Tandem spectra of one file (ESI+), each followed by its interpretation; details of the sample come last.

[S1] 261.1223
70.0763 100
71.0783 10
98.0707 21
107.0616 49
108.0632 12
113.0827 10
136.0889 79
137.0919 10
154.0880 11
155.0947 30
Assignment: Likely formula C14H16N2O3 ([M+H]+, ion C14H17N2O3+). Likely class: Carboxylic acids and derivatives. A better scan would help confirm this. RT 1.0 min.
Candidates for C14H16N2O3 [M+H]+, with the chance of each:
cyclo(-L-Phe-D-6-Hyp), O=C1C(Cc2ccccc2)N=C(O)C2(O)CCCN12 0.20
cyclo(Phe-4-Hyp), O=C1C(Cc2ccccc2)N=C(O)C2CC(O)CN12 0.13
3S-hydroxylcyclo(S-Pro-S-Phe), O=C1NC(Cc2ccccc2)C(=O)N2C(O)CCC12 0.11
cyclo(tyrosyl-prolyl), O=C1NC(Cc2ccc(O)cc2)C(=O)N2CCCC12 0.03
not listed 0.53
Annotated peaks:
107.0616 C6H7N2+ loss of C8H10O3

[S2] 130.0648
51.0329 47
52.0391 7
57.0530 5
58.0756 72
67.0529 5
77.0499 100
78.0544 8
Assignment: Ion formula C9H8N+; adduct and structure open. A better scan would help confirm this. Much of the strong signal is not assigned to this ion. RT 1.0 min.

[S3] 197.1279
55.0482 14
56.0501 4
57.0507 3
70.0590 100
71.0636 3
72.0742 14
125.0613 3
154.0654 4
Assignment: Ion formula C10H17N2O2+; adduct and structure open. A better scan would help confirm this. Much of the strong signal is not assigned to this ion. RT 1.0 min.

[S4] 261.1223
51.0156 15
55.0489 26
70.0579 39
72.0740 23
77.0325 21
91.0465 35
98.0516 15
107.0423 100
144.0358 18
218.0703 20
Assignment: Ion formula C14H17N2O3+; adduct and structure open. A better scan would help confirm this. Much of the strong signal is not assigned to this ion. RT 1.0 min.

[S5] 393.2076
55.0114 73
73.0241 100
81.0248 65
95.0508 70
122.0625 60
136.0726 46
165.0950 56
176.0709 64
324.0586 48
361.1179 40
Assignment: Ion formula C16H34NaO9+; adduct and structure open. Another ion of the same compound would help confirm this. Much of the strong signal is not assigned to this ion. RT 1.0 min.

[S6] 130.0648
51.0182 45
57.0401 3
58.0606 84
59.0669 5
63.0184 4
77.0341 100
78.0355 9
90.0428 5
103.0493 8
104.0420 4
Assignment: Ion formula C9H8N+; adduct and structure open. A better scan would help confirm this. Much of the strong signal is not assigned to this ion. RT 1.0 min.

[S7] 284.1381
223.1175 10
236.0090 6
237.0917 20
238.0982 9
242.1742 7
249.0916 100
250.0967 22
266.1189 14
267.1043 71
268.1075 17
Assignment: Ion formula probably C16H18N3O2+. A better scan would help confirm this. RT 1.0 min.

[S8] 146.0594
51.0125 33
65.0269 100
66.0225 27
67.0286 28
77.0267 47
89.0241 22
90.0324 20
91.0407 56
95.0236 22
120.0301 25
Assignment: Ion formula probably C9H8NO+. A better scan would help confirm this. RT 1.1 min.
Annotated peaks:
90.0324 C6H4N+ loss of C3H4O

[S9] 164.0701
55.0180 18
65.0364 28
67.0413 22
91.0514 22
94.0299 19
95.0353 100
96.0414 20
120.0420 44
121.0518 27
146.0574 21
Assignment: Likely formula C9H9NO2 ([M+H]+, ion C9H10NO2+). RT 1.1 min.
Candidates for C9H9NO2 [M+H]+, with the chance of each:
4-(2-oxo-1H-pyridin-4-yl)but-3-enal, O=CCC=Cc1cc[nH]c(=O)c1 0.10
1-(3-methoxy-4-pyridinyl)prop-2-yn-1-ol, C#CC(O)c1ccncc1OC 0.05
not listed 0.85
Annotated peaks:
55.0180 C3H3O+ loss of C6H7NO
94.0299 C5H4NO+ loss of C4H6O

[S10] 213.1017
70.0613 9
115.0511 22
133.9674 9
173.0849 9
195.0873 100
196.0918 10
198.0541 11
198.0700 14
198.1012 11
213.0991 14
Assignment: Ion formula C13H13N2O+; adduct and structure open. A better scan would help confirm this. RT 1.1 min.

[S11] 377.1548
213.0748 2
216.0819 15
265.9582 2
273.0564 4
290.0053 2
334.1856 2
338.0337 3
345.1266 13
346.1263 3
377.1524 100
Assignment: Neutral losses: CH4O to 345.1266. RT 1.2 min.

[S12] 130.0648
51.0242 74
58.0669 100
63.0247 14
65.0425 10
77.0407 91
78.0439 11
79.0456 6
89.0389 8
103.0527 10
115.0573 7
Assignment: Ion formula C9H8N+; adduct and structure open. A better scan would help confirm this. Much of the strong signal is not assigned to this ion. RT 1.2 min.

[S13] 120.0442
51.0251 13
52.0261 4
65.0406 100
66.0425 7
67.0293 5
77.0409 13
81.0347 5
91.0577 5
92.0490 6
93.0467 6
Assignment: Ion formula C7H6NO+; adduct and structure open. A better scan would help confirm this. Much of the strong signal is not assigned to this ion. RT 1.2 min.

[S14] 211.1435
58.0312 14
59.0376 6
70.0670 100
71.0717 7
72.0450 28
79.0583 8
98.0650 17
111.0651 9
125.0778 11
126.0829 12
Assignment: Likely formula C11H18N2O2 ([M+H]+, ion C11H19N2O2+). Much of the strong signal is not assigned to this ion. RT 1.2 min.

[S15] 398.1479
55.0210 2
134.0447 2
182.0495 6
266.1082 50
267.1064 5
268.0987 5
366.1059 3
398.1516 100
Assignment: [M+H]+ of C16H23N5O5S; best candidate, uncertain: 2-Methylthioribosyl-trans-zeatin, CSc1nc(NCC=C(C)CO)c2ncn(C3OC(CO)C(O)C3O)c2n1. RT 1.2 min.
Candidates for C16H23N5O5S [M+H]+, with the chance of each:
2-Methylthioribosyl-trans-zeatin, CSc1nc(NCC=C(C)CO)c2ncn(C3OC(CO)C(O)C3O)c2n1 0.67
not listed 0.33
Annotated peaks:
266.1082 C11H16N5OS+ loss of C5H8O4
268.0987 C13H18NO3S+ loss of C3H6N4O2
398.1516 C16H24N5O5S+ precursor

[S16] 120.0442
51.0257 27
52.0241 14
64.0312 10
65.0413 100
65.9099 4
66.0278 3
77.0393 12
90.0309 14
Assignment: Ion formula C7H6NO+; adduct and structure open. Much of the strong signal is not assigned to this ion. RT 1.2 min.

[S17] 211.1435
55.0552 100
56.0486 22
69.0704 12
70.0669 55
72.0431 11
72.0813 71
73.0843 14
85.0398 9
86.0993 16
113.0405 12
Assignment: Ion formula probably C11H19N2O2+. RT 1.3 min.
Annotated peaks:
55.0552 C4H7+ loss of C7H12N2O2
56.0486 C3H6N+ loss of C8H13NO2
69.0704 C5H9+ loss of C6H10N2O2
72.0431 C3H6NO+ loss of C8H13NO
72.0813 C4H10N+ loss of C7H9NO2
85.0398 C3H5N2O+ loss of C8H14O

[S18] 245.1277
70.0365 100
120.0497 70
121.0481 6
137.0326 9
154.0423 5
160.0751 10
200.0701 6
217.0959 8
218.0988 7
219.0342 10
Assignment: Ion formula probably C14H17N2O2+. A better scan would help confirm this. RT 1.3 min.

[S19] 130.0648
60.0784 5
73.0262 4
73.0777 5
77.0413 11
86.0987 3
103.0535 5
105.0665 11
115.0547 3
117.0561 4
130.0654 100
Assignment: Ion formula probably C9H8N+. Possibly formed in the source. RT 1.3 min.

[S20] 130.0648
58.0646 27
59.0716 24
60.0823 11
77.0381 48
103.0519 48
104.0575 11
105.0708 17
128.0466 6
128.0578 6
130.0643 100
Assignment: Ion formula C9H8N+; adduct and structure open. A better scan would help confirm this. RT 1.3 min.

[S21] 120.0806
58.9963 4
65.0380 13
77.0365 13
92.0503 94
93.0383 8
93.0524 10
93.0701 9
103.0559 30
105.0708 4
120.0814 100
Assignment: Ion formula C8H10N+; adduct and structure open. A better scan would help confirm this. RT 1.4 min.
Annotated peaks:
65.0380 C5H5+ loss of C3H5N
92.0503 C6H6N+ loss of C2H4
93.0701 C7H9+ loss of HCN
120.0814 C8H10N+ precursor

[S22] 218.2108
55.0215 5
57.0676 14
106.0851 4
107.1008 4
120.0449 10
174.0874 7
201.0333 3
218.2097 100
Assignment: Ion formula probably C12H28NO2+. RT 1.4 min.

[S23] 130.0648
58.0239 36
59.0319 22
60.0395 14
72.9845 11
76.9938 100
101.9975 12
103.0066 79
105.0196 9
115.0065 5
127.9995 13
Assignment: Ion formula probably C9H8N+. A better scan would help confirm this. RT 1.4 min.

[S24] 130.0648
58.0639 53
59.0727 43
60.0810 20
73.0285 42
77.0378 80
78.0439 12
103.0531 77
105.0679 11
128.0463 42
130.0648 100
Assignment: Ion formula C9H8N+; adduct and structure open. A better scan would help confirm this. RT 1.4 min.

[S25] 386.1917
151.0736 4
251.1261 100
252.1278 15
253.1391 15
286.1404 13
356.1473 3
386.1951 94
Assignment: Likely formula C20H29NO5 ([M+Na]+, ion C20H29NNaO5+). RT 1.5 min.
Candidates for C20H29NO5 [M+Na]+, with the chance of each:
CC(C=CC(=O)O)C(O)C(C)CC(C)C(O)CC(=O)c1ccc(N)cc1 0.48
not listed 0.52
Annotated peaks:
253.1391 C12H22NaO4+ loss of C8H7NO
386.1951 C20H29NNaO5+ precursor

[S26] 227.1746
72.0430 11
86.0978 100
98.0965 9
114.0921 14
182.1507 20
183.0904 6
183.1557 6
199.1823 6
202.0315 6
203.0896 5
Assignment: Ion formula C12H23N2O2+; adduct and structure open. Likely class: Carboxylic acids and derivatives. A better scan would help confirm this. RT 1.5 min.
Candidates, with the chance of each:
Leucylleucine, CC(C)CC(N)C(=O)NC(CC(C)C)C(=O)O as [M+H-H2O]+ 0.21
Cyclo(L-leucyl-leucyl), CC(C)CC1NC(=O)C(CC(C)C)NC1=O as [M+H]+ 0.05
Cyclo-(Leu-Ile), CCC(C)C1N=C(O)C(CC(C)C)N=C1O as [M+H]+ 0.05
not listed 0.69
Annotated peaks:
72.0430 C3H6NO+ loss of C9H17NO
86.0978 C5H12N+ loss of C7H11NO2
98.0965 C6H12N+ loss of C6H11NO2
114.0921 C6H12NO+ loss of C6H11NO

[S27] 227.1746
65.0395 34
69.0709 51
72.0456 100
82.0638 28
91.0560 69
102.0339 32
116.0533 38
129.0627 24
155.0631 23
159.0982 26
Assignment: Ion formula probably C12H23N2O2+. Much of the strong signal is not assigned to this ion. RT 1.5 min.

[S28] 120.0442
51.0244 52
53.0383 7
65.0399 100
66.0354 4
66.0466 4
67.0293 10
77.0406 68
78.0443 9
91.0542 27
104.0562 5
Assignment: Ion formula C7H6NO+; adduct and structure open. Much of the strong signal is not assigned to this ion. RT 1.5 min.

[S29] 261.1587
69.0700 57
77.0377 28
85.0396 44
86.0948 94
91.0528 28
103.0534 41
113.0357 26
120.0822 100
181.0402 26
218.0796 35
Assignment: Ion formula probably C15H21N2O2+. RT 1.5 min.

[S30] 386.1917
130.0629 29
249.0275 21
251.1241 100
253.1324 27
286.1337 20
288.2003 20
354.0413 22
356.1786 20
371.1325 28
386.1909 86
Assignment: Likely formula C20H29NO5 ([M+Na]+, ion C20H29NNaO5+). A better scan would help confirm this. RT 1.5 min.
Candidates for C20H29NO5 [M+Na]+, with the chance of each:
CC(C=CC(=O)O)C(O)C(C)CC(C)C(O)CC(=O)c1ccc(N)cc1 0.35
not listed 0.65
Annotated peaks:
130.0629 C7H9NNa+
251.1241 C12H20NaO4+ loss of C8H9NO
356.1786 C19H27NNaO4+ loss of CH2O
386.1909 C20H29NNaO5+ precursor

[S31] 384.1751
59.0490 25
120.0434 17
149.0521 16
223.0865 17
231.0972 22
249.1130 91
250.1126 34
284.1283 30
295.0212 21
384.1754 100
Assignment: Fragments with one fitting formula: 59.0490 C3H7O+. RT 1.5 min.

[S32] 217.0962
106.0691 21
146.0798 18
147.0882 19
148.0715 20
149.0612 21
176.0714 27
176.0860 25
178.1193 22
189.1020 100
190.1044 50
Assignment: Neutral losses: CO to 189.1020. RT 1.5 min.

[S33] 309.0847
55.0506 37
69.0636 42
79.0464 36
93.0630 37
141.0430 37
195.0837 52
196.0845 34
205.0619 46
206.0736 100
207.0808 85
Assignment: Ion formula probably C17H13N2O4+. A better scan would help confirm this. Much of the strong signal is not assigned to this ion. RT 1.6 min.

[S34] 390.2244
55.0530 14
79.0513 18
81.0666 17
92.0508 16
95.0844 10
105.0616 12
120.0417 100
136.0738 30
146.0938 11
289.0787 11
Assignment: Fragments with one fitting formula: 55.0530 C4H7+. RT 1.6 min.

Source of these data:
Source: Antarctic bacteria
Instrument: Agilent QTOF
Study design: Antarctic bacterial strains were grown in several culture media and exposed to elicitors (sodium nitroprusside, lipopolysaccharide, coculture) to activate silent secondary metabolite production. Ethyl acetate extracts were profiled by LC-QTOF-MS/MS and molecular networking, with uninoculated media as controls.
Treatment: sodium nitroprusside (SNP)
Medium: R2YE
Title: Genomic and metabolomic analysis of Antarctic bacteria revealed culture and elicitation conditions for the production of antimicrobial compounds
